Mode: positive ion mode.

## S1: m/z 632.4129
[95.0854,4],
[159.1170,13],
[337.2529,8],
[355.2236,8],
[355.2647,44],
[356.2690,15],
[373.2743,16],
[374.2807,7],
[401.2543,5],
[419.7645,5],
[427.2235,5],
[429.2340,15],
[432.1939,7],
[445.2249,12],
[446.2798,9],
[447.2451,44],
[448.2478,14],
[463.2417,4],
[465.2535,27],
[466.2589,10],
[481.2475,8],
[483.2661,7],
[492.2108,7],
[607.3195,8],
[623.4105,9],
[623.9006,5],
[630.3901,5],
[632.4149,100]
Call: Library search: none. No confident formula. Low-mass fragments fit 159.1170 C12H15+, 95.0854 C7H11+. Observed at 315 s.

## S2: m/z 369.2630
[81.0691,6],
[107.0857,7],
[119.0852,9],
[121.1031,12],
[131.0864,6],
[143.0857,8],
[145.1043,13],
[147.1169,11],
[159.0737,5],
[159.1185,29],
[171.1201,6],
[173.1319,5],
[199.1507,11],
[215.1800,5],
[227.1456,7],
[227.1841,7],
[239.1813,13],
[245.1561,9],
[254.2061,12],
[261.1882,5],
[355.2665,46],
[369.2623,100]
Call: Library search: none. No confident formula. Low-mass fragments fit 159.1185 C12H15+, 143.0857 C11H11+, 131.0864 C10H11+, 107.0857 C8H11+. Observed at 335 s.

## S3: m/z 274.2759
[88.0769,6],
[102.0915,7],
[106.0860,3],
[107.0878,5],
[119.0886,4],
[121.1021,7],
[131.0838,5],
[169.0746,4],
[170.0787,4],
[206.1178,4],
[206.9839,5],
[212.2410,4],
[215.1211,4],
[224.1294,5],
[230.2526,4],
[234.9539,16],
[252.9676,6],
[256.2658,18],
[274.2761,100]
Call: Ion formula C16H36NO2+; adduct and structure open. Observed at 335 s.

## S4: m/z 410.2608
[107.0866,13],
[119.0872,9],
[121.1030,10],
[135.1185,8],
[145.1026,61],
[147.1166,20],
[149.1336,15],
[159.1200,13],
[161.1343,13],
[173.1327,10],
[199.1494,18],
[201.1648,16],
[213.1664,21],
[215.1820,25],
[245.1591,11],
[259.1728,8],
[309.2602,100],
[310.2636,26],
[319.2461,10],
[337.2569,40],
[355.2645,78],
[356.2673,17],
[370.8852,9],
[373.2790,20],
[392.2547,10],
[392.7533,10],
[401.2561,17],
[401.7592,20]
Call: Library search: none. No confident formula. Low-mass fragments fit 161.1343 C12H17+, 149.1336 C11H17+, 145.1026 C11H13+, 135.1185 C10H15+, 119.0872 C9H11+, 107.0866 C8H11+. Observed at 359 s.

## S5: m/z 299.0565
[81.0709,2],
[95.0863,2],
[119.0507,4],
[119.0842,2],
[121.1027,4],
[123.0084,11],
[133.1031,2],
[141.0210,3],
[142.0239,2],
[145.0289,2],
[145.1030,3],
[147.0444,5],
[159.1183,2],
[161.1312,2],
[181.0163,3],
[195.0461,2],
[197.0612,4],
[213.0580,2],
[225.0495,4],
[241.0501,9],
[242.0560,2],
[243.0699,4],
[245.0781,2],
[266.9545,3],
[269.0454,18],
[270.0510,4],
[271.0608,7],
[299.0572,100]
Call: Tentatively Irilone, O=c1c(-c2ccc(O)cc2)coc2cc3c(c(O)c12)OCO3 (C16H10O6, [M+H]+). Likely class: Isoflavonoids. Observed at 320 s.
Chance of each structure for C16H10O6 [M+H]+: Irilone, O=c1c(-c2ccc(O)cc2)coc2cc3c(c(O)c12)OCO3, p=0.63 | 8,9-dihydroxy-7-phenyl-[1,3]dioxolo[4,5-g]chromen-6-one, O=c1oc2cc3c(c(O)c2c(O)c1-c1ccccc1)OCO3, p=0.03 | other, p=0.34
Assigned peaks: 119.0507: C8H7O+ (C8H4O5 lost) | 145.0289: C9H5O2+ (C7H6O4 lost) | 147.0444: C9H7O2+ (C7H4O4 lost) | 195.0461: C13H7O2+ (C3H4O4 lost) | 197.0612: C13H9O2+ (C3H2O4 lost) | 241.0501: C14H9O4+ (C2H2O2 lost) | 269.0454: C15H9O5+ (CH2O lost) | 271.0608: C15H11O5+ (CO lost) | 299.0572: precursor

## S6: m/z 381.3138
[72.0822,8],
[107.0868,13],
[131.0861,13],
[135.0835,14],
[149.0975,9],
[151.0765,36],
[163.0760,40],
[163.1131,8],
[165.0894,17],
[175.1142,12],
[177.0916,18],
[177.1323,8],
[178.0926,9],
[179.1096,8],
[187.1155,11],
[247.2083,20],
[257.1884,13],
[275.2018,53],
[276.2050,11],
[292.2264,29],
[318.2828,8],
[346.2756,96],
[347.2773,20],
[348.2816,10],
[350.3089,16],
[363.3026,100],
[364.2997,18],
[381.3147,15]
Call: Ion formula probably C22H41N2O3+. Observed at 324 s.
Assigned peaks: 72.0822: C4H10N+ | 107.0868: C8H11+ | 131.0861: C10H11+ | 149.0975: C10H13O+ | 151.0765: C9H11O2+ | 163.0760: C10H11O2+ | 163.1131: C11H15O+ | 177.0916: C11H13O2+ | 247.2083: C17H27O+ (C5H14N2O2 lost) | 257.1884: C13H25N2O3+ (C9H16 lost) | 318.2828: C21H36NO+ (CH5NO2 lost) | 346.2756: C22H36NO2+ (H2O + NH3 lost) | 363.3026: C22H39N2O2+ (H2O lost) | 381.3147: precursor

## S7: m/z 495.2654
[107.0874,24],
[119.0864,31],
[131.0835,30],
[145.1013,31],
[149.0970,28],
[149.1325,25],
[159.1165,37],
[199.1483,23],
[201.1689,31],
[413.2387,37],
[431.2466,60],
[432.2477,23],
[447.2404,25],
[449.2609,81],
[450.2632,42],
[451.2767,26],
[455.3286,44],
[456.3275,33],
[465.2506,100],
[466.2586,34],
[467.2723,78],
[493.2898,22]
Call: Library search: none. No confident formula. Losses from the precursor: CO to 467.2723, CO2 to 451.2767, CH2O2 to 449.2609. Low-mass fragments fit 119.0864 C9H11+. Observed at 343 s.

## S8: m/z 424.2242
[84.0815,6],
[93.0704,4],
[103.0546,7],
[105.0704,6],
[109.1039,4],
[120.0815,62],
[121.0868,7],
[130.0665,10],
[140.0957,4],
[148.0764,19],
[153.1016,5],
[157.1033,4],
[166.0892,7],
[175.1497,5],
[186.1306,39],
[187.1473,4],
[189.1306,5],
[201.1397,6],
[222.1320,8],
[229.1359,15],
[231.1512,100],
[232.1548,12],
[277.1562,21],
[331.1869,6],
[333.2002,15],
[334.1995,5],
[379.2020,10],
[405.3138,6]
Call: Likely formula C24H29N3O4 ([M+H]+, ion C24H30N3O4+). Likely class: Carboxylic acids and derivatives. This scan alone may not settle the call. Observed at 346 s.
Assigned peaks: 84.0815: C5H10N+ | 93.0704: C7H9+ | 103.0546: C8H7+ | 105.0704: C8H9+ | 120.0815: C8H10N+ | 130.0665: C9H8N+ | 148.0764: C9H10NO+ | 175.1497: C13H19+ | 201.1397: C13H17N2+ | 229.1359: C14H17N2O+ (C10H13NO3 lost) | 231.1512: C14H19N2O+ (C10H11NO3 lost) | 277.1562: C15H21N2O3+ (C9H9NO lost) | 333.2002: C22H25N2O+ (C2H5NO3 lost) | 379.2020: C23H27N2O3+ (CH3NO lost)

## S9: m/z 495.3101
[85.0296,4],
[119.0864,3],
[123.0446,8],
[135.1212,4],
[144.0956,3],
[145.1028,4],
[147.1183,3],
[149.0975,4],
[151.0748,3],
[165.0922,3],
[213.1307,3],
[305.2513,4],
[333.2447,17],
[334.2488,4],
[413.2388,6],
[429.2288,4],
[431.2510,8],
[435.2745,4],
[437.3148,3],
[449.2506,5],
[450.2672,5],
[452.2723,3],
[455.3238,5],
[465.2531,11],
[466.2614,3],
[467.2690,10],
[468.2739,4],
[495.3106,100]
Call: Ion formula C29H44NaO5+; adduct and structure open. Another ion of the same compound would help confirm this. Observed at 345 s.

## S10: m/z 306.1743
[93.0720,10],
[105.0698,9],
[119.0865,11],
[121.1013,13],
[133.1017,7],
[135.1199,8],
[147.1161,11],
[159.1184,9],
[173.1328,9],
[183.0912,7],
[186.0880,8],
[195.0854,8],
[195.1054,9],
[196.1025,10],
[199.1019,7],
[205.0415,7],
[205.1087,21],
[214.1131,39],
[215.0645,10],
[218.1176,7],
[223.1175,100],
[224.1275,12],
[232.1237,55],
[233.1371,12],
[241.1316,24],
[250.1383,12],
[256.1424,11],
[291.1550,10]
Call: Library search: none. No confident formula. Low-mass fragments fit 159.1184 C12H15+, 133.1017 C10H13+, 121.1013 C9H13+, 119.0865 C9H11+, 105.0698 C8H9+. Observed at 325 s.

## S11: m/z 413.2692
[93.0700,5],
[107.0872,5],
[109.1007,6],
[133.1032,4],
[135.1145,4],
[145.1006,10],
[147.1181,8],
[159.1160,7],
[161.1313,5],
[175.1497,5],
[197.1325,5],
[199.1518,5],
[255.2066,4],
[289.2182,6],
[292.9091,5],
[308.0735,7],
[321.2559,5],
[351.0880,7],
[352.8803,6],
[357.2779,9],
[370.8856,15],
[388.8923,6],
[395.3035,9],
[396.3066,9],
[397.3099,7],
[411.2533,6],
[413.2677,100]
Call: Ion formula probably C24H38NaO4+. This scan alone may not settle the call. Observed at 345 s.

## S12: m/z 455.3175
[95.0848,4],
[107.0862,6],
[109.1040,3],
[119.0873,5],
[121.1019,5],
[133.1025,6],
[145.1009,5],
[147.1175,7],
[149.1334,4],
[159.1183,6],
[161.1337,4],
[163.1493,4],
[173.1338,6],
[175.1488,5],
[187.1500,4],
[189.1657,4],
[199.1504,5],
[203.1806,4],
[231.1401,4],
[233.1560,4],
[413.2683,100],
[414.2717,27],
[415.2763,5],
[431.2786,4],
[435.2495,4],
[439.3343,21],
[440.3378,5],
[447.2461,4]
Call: Ion formula probably C29H43O4+. This scan alone may not settle the call. Observed at 356 s.
Assigned peaks: 107.0862: C8H11+ | 119.0873: C9H11+ | 121.1019: C9H13+ | 133.1025: C10H13+ | 147.1175: C11H15+ | 149.1334: C11H17+ | 159.1183: C12H15+ | 163.1493: C12H19+ | 173.1338: C13H17+ | 175.1488: C13H19+ | 187.1500: C14H19+ | 199.1504: C15H19+ | 231.1401: C15H19O2+ | 413.2683: C26H37O4+ (C3H6 lost)

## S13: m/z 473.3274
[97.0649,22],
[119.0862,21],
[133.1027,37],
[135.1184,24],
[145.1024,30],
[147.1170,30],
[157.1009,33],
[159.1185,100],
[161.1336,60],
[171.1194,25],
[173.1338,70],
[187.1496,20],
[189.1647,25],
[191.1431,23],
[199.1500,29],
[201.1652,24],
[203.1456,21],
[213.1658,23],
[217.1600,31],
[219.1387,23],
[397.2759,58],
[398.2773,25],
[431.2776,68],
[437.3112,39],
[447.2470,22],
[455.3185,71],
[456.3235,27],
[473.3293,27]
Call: Ion formula C29H45O5+; adduct and structure open. This scan alone may not settle the call. Observed at 317 s.
Assigned peaks: 97.0649: C6H9O+ | 119.0862: C9H11+ | 133.1027: C10H13+ | 135.1184: C10H15+ | 145.1024: C11H13+ | 147.1170: C11H15+ | 159.1185: C12H15+ | 161.1336: C12H17+ | 173.1338: C13H17+ | 187.1496: C14H19+ | 189.1647: C14H21+ | 191.1431: C13H19O+ | 199.1500: C15H19+ | 201.1652: C15H21+ | 203.1456: C14H19O+ | 213.1658: C16H21+ | 217.1600: C15H21O+ | 219.1387: C14H19O2+ | 397.2759: C26H37O3+ (C3H8O2 lost) | 455.3185: C29H43O4+ (H2O lost) | 473.3293: precursor

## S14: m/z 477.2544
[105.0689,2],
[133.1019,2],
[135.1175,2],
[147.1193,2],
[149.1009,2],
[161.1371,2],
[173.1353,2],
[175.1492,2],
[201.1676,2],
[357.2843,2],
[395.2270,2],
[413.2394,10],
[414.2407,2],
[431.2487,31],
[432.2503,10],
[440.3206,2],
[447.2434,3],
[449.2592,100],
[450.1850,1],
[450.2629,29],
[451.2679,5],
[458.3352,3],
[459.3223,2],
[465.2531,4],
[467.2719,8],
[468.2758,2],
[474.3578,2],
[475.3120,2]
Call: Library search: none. No confident formula. Losses from the precursor: CO to 449.2592, CH2O2 to 431.2487. Observed at 338 s.

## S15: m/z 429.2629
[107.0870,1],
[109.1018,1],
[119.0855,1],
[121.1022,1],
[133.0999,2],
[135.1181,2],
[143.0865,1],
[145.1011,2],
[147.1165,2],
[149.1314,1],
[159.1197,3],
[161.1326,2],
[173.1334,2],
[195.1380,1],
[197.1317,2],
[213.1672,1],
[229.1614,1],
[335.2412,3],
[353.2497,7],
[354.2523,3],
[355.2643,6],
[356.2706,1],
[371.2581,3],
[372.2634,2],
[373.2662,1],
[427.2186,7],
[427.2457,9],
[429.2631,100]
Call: Likely formula C24H38O5 ([M+Na]+, ion C24H38NaO5+). Likely class: Steroids and steroid derivatives. Observed at 311 s.
Chance of each structure for C24H38O5 [M+Na]+: CC(CCC(=O)O)C1CCC2C3C(=O)C(O)C4CC(O)CCC4(C)C3CCC12C, p=0.06 | CC(CCC(=O)O)C1CCC2C3C(=CC(O)C12C)C1(C)CCC(O)CC1CC3O, p=0.05 | other, p=0.89
Assigned peaks: 107.0870: C8H11+ | 109.1018: C8H13+ | 119.0855: C9H11+ | 121.1022: C9H13+ | 135.1181: C10H15+ | 143.0865: C11H11+ | 145.1011: C11H13+ | 161.1326: C12H17+ | 173.1334: C13H17+ | 229.1614: C16H21O+ | 353.2497: C24H33O2+ (H5NaO3 lost) | 372.2634: C22H37NaO3+• | 429.2631: precursor

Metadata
Source: Mus musculus
Mass spectrometer: maXis
Preparation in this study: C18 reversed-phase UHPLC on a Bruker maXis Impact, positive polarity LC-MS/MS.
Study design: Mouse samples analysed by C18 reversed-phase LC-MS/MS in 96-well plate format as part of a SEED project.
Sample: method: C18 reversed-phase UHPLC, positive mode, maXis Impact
Data set: SEED - select analysis files
Tags: SEED
Repository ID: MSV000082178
